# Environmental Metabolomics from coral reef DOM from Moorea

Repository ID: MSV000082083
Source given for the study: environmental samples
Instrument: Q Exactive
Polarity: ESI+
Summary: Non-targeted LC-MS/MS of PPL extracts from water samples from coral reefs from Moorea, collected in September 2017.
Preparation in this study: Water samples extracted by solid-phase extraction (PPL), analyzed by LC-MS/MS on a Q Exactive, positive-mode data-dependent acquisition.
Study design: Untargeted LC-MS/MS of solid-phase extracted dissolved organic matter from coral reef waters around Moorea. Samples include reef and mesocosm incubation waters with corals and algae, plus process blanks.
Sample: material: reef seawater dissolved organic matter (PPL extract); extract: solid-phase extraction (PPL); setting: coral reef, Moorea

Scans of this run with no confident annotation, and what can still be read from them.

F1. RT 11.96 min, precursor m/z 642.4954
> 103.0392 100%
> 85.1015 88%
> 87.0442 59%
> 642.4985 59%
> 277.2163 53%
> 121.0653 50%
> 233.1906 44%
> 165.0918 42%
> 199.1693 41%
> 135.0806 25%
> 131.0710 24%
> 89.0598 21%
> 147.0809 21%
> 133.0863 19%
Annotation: By mass alone: 165.0918 C10H13O2+, 135.0806 C9H11O+, 133.0863 C6H13O3+, 131.0710 C6H11O3+, 121.0653 C8H9O+, 103.0392 C4H7O3+, 89.0598 C4H9O2+, 87.0442 C4H7O2+, 85.1015 C6H13+. Commonly read as 133.0863 (polyethylene glycol unit), 89.0598 (polyethylene glycol unit), though other structures fit. Formula: undetermined. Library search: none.

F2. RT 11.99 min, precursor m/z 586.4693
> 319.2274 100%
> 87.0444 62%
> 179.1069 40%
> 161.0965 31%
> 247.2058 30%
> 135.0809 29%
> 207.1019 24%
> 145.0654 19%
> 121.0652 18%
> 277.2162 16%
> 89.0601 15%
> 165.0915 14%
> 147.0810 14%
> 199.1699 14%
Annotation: By mass alone: 165.0915 C10H13O2+, 135.0809 C9H11O+, 121.0652 C8H9O+, 89.0601 C4H9O2+, 87.0444 C4H7O2+. Formula: undetermined. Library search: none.

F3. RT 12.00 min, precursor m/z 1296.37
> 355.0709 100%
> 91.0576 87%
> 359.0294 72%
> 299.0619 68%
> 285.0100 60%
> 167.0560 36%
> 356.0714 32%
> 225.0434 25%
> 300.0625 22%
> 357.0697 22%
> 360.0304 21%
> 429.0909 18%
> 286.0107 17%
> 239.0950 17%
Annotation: Likely siloxane background ion. (p = 0.95)

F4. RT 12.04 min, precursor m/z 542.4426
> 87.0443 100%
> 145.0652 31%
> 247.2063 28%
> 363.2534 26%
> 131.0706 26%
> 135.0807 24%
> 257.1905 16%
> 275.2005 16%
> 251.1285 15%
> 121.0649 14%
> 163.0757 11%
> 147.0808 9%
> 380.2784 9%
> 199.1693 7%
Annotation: By mass alone: 135.0807 C9H11O+, 131.0706 C6H11O3+, 121.0649 C8H9O+, 87.0443 C4H7O2+. Formula: undetermined. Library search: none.

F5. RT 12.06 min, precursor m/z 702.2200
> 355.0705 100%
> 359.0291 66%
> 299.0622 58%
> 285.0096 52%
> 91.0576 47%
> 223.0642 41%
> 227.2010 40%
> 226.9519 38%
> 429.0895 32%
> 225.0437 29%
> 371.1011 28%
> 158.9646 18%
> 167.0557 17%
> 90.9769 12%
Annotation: Likely siloxane background ion. (p = 0.95)

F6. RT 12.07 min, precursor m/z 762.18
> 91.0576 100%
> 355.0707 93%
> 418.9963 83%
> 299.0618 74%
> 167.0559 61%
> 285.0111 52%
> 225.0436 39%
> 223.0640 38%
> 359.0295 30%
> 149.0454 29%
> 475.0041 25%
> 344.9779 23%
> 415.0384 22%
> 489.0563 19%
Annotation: Likely siloxane background ion. (p = 0.95)

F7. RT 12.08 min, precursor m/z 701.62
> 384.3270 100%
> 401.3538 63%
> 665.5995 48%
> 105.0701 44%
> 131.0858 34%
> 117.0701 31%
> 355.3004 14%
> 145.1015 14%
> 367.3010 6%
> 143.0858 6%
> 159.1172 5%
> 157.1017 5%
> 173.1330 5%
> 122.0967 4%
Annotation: By mass alone: 159.1172 C12H15+, 145.1015 C11H13+, 143.0858 C11H11+, 131.0858 C10H11+, 117.0701 C9H9+, 105.0701 C8H9+. Formula: undetermined. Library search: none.

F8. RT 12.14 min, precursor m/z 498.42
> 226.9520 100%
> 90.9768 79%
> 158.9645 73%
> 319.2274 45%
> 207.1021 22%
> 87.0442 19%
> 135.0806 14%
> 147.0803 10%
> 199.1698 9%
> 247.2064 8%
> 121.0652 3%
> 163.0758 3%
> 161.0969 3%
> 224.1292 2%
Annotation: By mass alone: 135.0806 C9H11O+, 87.0442 C4H7O2+. Formula: undetermined. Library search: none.

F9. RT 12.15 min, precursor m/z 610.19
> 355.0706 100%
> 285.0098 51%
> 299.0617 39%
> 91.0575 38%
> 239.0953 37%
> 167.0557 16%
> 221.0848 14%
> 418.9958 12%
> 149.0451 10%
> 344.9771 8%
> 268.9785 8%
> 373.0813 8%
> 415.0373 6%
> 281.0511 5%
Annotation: Likely siloxane background ion. (p = 0.95)

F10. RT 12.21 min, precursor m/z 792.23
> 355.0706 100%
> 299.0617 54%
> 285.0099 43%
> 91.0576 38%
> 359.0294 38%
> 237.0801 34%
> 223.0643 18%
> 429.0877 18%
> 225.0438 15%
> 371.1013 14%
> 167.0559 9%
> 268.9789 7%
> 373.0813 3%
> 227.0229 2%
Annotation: Likely siloxane background ion. (p = 0.95)

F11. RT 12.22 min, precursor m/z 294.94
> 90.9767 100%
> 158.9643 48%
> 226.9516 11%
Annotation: Likely inorganic or metal-containing ion. (p = 0.80)

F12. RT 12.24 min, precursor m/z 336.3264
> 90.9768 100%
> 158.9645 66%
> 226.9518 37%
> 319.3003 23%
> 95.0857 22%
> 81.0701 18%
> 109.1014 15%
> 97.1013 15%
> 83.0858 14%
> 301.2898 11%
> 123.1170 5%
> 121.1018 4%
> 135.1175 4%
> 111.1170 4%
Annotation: By mass alone: 109.1014 C8H13+, 97.1013 C7H13+, 95.0857 C7H11+, 83.0858 C6H11+, 81.0701 C6H9+. Formula: undetermined. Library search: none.

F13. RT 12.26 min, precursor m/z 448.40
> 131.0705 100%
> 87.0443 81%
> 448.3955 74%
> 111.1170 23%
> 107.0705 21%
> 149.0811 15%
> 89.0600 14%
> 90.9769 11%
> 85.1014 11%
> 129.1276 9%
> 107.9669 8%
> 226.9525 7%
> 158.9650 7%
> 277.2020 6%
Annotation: By mass alone: 149.0811 C6H13O4+, 131.0705 C6H11O3+, 129.1276 C8H17O+, 111.1170 C8H15+, 107.0705 C4H11O3+, 89.0600 C4H9O2+, 87.0443 C4H7O2+, 85.1014 C6H13+. Formula: undetermined. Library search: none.

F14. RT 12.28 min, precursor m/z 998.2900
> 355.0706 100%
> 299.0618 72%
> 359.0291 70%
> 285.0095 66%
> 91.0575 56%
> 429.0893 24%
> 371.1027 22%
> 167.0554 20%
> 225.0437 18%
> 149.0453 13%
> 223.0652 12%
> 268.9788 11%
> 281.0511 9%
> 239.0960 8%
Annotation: Likely siloxane background ion. (p = 0.95)

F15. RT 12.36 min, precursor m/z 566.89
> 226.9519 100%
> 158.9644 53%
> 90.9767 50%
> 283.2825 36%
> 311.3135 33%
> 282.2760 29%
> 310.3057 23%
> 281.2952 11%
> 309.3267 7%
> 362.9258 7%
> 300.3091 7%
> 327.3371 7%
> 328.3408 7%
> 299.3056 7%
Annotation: Reads as salt cluster ion (C8O8F12Na5+). (p = 0.82)
